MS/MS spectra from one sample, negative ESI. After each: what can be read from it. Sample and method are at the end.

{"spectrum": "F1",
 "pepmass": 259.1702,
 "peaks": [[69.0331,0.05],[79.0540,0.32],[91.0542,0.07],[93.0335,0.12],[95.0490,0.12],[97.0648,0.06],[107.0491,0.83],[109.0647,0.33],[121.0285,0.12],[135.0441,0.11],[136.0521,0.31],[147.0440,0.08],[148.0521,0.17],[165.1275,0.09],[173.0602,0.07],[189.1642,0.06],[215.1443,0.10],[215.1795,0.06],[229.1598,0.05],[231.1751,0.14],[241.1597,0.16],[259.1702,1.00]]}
Ion formula C17H23O2-; adduct and structure open. Energy setting: 27.5.

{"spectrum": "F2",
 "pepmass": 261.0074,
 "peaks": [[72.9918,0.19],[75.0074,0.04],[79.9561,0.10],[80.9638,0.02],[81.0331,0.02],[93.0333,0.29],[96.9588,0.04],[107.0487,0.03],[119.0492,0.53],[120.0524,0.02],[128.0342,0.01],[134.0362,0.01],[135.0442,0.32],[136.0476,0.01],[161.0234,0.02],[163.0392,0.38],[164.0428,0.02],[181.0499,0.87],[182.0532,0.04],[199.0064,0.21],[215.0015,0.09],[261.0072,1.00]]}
Neutral losses: CH2O2 to 215.0015, SO3 to 181.0499. Energy setting: 27.5.

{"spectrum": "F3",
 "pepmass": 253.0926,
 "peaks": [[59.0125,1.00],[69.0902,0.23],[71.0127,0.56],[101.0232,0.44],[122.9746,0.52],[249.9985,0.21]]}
Likely formula C9H18O8 ([M-H]-, ion C9H17O8-). Energy setting: 27.5.

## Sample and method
Species named by the depositors: Triadica sebifera
Acquired on: Q Exactive
Dataset: Reference metabolome of Triadica sebifera, several tissues, redundant spectra removed
